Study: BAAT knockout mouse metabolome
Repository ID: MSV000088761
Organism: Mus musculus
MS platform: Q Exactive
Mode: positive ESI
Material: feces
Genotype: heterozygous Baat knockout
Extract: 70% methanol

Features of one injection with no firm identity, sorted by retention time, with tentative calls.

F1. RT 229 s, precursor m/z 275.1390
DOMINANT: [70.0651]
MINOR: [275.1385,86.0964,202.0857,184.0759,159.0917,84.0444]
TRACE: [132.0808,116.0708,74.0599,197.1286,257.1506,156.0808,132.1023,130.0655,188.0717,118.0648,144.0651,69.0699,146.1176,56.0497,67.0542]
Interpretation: Likely formula C15H18N2O3 ([M+H]+, ion C15H19N2O3+). Class: Carboxylic acids and derivatives. Confidence 0.88.
Peak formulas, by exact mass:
  70.0651: C4H8N+
  74.0599: C3H8NO+
  84.0444: C4H6NO+ (loss of C11H13NO2)
  86.0964: C5H12N+ (loss of C10H7NO3)
  116.0708: C5H10NO2+ (loss of C10H9NO)
  132.0808: C9H10N+ (loss of C6H9NO3)
  159.0917: C10H11N2+ (loss of C5H8O3)
  184.0759: C12H10NO+ (loss of C3H9NO2)
  202.0857: C12H12NO2+ (loss of C3H7NO)
  275.1385: precursor

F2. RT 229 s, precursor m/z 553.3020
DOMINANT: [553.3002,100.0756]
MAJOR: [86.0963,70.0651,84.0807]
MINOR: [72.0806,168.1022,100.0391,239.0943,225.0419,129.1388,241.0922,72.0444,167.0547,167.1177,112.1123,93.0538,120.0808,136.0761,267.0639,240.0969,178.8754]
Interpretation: Low-mass fragments fit 168.1022 C9H14NO2+, 167.1177 C9H15N2O+, 136.0761 C8H10NO+, 129.1388 C7H17N2+, 120.0808 C8H10N+, 112.1123 C7H14N+, 100.0756 C5H10NO+, 100.0391 C4H6NO2+, 86.0963 C5H12N+, 84.0807 C5H10N+, 72.0806 C4H10N+, 72.0444 C3H6NO+, 70.0651 C4H8N+. Often a marker: 86.0963 (leucine or isoleucine immonium), 84.0807 (lysine or pipecolate immonium), 70.0651 (proline immonium); isomers are possible. Ranked ion formulas (unconfirmed): C30H41N4O6+ (score 0.12, explains 100%). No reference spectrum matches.

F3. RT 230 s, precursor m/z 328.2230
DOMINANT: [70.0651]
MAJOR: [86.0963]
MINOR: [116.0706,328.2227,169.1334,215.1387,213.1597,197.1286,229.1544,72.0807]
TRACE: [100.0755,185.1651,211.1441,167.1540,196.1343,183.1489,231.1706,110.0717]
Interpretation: [M+H]+ of C16H29N3O4; a weak lead is Leu-Val-Pro, CC(C)CC(N)C(=O)NC(C(=O)N1CCCC1C(=O)O)C(C)C or something close to it. Class: Carboxylic acids and derivatives. Confidence 0.52.
Possible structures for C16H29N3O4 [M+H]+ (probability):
  Ile-Val-Pro, CCC(C)C(N)C(=O)NC(C(=O)N1CCCC1C(=O)O)C(C)C 14%
  Leu-Val-Pro, CC(C)CC(N)C(=O)NC(C(=O)N1CCCC1C(=O)O)C(C)C 6%
  Val-Ile-Pro, CCC(C)C(NC(=O)C(N)C(C)C)C(=O)N1CCCC1C(=O)O 6%
  other 74%
Peak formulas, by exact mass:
  70.0651: C4H8N+
  72.0807: C4H10N+
  86.0963: C5H12N+
  100.0755: C5H10NO+
  116.0706: C5H10NO2+
  169.1334: C9H17N2O+ (loss of C7H13NO3)
  197.1286: C10H17N2O2+ (loss of C6H13NO2)
  213.1597: C11H21N2O2+ (loss of C5H9NO2)
  215.1387: C10H19N2O3+ (loss of C6H11NO)
  229.1544: C11H21N2O3+ (loss of C5H9NO)
  328.2227: precursor
